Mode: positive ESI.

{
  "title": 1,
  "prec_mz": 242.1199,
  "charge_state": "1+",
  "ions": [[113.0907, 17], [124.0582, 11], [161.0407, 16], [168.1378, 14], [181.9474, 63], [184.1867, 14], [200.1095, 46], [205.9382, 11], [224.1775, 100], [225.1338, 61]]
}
Losses from the precursor: C2H2O to 200.1095. No confident formula. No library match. Retention time: 17.5 min.

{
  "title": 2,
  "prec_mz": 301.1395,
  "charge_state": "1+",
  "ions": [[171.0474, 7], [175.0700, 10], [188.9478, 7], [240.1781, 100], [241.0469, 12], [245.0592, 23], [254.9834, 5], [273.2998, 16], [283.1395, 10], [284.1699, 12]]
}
Ion formula probably C16H22NaO4+. This scan alone may not settle the call. Retention time: 17.8 min.

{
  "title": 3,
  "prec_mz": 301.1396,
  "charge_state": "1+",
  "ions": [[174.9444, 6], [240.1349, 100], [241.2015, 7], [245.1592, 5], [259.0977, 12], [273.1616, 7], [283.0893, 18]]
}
Ion formula probably C16H22NaO4+. This scan alone may not settle the call. Retention time: 17.9 min.

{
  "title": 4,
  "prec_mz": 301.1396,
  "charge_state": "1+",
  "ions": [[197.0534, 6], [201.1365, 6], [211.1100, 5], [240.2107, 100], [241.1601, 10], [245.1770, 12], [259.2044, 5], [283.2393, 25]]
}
Ion formula probably C16H22NaO4+. This scan alone may not settle the call. Retention time: 18.1 min.

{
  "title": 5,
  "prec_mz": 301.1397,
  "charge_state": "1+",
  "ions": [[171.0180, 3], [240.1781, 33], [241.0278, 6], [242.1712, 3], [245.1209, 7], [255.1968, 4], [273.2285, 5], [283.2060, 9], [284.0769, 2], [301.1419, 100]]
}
Ion formula C16H22NaO4+; adduct and structure open. This ion alone may not settle the call. Retention time: 18.2 min.

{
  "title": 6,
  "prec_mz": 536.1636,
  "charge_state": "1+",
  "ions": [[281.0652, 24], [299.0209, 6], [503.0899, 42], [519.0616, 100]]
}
Likely siloxane background ion. This scan alone may not settle the call. Retention time: 18.4 min.

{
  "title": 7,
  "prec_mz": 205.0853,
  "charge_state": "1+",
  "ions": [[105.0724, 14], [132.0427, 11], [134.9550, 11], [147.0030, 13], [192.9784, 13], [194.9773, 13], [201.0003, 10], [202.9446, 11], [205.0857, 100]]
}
Ion formula probably C12H13O3+. This scan alone may not settle the call. Retention time: 18.5 min.

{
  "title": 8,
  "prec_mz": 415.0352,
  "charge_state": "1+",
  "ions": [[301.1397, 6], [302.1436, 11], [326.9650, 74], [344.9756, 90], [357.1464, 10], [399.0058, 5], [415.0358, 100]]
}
Likely inorganic or metal-containing ion. Retention time: 18.5 min.

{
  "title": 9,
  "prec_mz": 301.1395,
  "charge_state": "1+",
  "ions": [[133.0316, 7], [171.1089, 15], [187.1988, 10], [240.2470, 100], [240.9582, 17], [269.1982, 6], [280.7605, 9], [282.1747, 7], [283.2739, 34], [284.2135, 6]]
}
Ion formula probably C16H22NaO4+. This ion alone may not settle the call. Retention time: 18.5 min.

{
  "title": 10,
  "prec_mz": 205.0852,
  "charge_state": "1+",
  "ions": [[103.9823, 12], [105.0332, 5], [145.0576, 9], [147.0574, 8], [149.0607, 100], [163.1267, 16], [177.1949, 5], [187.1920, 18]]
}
Ion formula probably C12H13O3+. This scan alone may not settle the call. Retention time: 18.6 min.
Peak formulas, by exact mass: 105.0332 C7H5O+ (C5H8O2 lost); 149.0607 C9H9O2+ (C3H4O lost)

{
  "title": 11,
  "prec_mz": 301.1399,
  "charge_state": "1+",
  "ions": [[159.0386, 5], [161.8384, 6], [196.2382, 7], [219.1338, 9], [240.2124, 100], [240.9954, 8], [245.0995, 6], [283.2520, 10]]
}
Ion formula probably C16H22NaO4+. This ion alone may not settle the call. Retention time: 18.8 min.

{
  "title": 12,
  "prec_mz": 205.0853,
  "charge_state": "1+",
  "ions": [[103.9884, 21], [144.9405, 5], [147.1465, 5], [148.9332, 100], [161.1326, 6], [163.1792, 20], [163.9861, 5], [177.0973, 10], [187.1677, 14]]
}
Ion formula probably C12H13O3+. This scan alone may not settle the call. Some main peaks are unassigned, so the spectrum may be mixed. Retention time: 18.8 min.

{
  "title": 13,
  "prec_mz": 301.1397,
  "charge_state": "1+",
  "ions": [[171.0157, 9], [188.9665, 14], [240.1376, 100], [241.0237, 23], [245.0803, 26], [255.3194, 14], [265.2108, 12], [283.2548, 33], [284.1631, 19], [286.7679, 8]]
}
C16H22NaO4+; most likely C16H22O4 as [M+Na]+. No structure assigned. Likely class: Benzene and substituted derivatives. This ion alone may not settle the call. Retention time: 19.0 min.
Peak formulas, by exact mass: 245.0803 C12H14NaO4+ (C4H8 lost)

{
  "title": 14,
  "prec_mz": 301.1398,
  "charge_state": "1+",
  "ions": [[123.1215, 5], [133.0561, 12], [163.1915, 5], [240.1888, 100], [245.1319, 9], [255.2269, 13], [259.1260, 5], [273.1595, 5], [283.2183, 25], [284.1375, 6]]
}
Ion formula C16H22NaO4+; adduct and structure open. This ion alone may not settle the call. Retention time: 19.2 min.

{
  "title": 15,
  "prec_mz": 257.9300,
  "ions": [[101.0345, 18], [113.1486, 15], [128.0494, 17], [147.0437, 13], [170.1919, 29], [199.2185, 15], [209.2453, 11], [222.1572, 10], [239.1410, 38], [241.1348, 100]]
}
No confident formula. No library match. Retention time: 19.8 min.

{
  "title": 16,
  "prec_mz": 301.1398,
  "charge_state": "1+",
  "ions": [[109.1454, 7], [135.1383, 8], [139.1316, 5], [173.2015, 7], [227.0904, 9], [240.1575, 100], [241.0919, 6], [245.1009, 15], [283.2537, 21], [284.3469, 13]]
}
Ion formula C16H22NaO4+; adduct and structure open. This ion alone may not settle the call. Retention time: 19.8 min.

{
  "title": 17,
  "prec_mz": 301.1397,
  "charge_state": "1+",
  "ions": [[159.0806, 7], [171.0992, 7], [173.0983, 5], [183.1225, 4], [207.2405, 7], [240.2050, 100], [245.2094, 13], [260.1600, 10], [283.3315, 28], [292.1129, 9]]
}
Ion formula C16H22NaO4+; adduct and structure open. This ion alone may not settle the call. Retention time: 20.2 min.

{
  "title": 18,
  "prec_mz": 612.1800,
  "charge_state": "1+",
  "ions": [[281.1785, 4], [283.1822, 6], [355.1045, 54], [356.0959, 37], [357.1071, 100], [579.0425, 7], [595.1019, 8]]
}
Likely siloxane background ion. This scan alone may not settle the call. Retention time: 20.4 min.

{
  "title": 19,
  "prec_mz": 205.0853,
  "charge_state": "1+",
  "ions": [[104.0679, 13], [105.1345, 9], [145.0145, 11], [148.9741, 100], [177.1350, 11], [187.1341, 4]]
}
Ion formula C12H13O3+; adduct and structure open. This scan alone may not settle the call. Some main peaks are unassigned, so the spectrum may be mixed. Retention time: 20.5 min.

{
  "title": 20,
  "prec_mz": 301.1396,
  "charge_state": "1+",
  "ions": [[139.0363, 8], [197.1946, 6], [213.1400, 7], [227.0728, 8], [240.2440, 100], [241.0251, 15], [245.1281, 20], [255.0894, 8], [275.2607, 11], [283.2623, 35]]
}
Ion formula C16H22NaO4+; adduct and structure open. This ion alone may not settle the call. Retention time: 20.6 min.

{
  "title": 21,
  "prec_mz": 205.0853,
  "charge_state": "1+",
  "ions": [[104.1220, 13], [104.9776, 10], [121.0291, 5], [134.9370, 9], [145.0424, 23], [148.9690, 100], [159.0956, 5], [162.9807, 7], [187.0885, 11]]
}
Ion formula C12H13O3+; adduct and structure open. This scan alone may not settle the call. Some main peaks are unassigned, so the spectrum may be mixed. Retention time: 20.8 min.

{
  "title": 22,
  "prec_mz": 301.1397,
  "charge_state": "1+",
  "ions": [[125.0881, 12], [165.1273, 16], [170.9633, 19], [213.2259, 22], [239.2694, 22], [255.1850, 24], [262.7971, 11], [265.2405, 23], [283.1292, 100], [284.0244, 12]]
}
Ion formula probably C16H22NaO4+. This scan alone may not settle the call. Retention time: 20.9 min.

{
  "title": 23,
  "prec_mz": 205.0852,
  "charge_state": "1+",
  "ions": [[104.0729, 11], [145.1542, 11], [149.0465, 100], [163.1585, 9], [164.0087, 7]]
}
Ion formula probably C12H13O3+. This scan alone may not settle the call. Some main peaks are unassigned, so the spectrum may be mixed. Retention time: 20.9 min.

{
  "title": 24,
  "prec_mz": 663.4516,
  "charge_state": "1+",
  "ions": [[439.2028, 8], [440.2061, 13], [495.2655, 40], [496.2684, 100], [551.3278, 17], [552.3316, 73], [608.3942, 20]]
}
Tentatively Tris(2,4-di-tert-butylphenyl)phosphate, CC(C)(C)c1ccc(OP(=O)(Oc2ccc(C(C)(C)C)cc2C(C)(C)C)Oc2ccc(C(C)(C)C)cc2C(C)(C)C)c(C(C)(C)C)c1 (C42H63O4P, [M+H]+). Likely class: Organic phosphoric acids and derivatives. Retention time: 20.9 min.
Structure candidates for C42H63O4P [M+H]+, most likely first: Tris(2,4-di-tert-butylphenyl)phosphate, CC(C)(C)c1ccc(OP(=O)(Oc2ccc(C(C)(C)C)cc2C(C)(C)C)Oc2ccc(C(C)(C)C)cc2C(C)(C)C)c(C(C)(C)C)c1 69%; other 31%
Peak formulas, by exact mass: 439.2028 C26H32O4P+; 495.2655 C30H40O4P+ (C12H24 lost); 551.3278 C34H48O4P+ (C8H16 lost)

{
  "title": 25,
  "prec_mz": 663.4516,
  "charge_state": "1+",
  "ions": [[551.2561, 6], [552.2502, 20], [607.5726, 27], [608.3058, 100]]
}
Ion formula C42H64O4P+; adduct and structure open. This scan alone may not settle the call. Some main peaks are unassigned, so the spectrum may be mixed. Retention time: 21.0 min.

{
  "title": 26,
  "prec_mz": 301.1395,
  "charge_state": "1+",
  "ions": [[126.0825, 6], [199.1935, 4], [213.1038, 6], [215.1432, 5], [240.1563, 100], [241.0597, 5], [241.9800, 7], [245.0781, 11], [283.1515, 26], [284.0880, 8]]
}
Ion formula probably C16H22NaO4+. This scan alone may not settle the call. Retention time: 21.0 min.

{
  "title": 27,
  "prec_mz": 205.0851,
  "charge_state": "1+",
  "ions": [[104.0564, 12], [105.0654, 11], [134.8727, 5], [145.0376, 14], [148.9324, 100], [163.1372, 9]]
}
Ion formula probably C12H13O3+. This scan alone may not settle the call. Some main peaks are unassigned, so the spectrum may be mixed. Retention time: 21.0 min.

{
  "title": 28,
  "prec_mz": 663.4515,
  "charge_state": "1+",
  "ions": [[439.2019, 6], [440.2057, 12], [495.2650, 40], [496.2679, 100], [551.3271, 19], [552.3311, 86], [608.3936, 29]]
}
Tentatively Tris(2,4-di-tert-butylphenyl)phosphate, CC(C)(C)c1ccc(OP(=O)(Oc2ccc(C(C)(C)C)cc2C(C)(C)C)Oc2ccc(C(C)(C)C)cc2C(C)(C)C)c(C(C)(C)C)c1 (C42H63O4P, [M+H]+). Retention time: 21.1 min.

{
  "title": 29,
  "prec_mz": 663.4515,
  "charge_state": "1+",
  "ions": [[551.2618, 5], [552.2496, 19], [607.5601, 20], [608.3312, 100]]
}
Ion formula C42H64O4P+; adduct and structure open. This scan alone may not settle the call. Some main peaks are unassigned, so the spectrum may be mixed. Retention time: 21.1 min.

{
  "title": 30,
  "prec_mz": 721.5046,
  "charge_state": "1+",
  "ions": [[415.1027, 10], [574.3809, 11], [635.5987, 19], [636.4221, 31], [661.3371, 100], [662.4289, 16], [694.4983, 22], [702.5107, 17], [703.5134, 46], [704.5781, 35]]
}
Losses from the precursor: HCN to 694.4983, C3H9N to 662.4289. No confident formula. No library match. Retention time: 21.2 min.

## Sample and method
Mass spectrometer: LTQ Velos ETD
Run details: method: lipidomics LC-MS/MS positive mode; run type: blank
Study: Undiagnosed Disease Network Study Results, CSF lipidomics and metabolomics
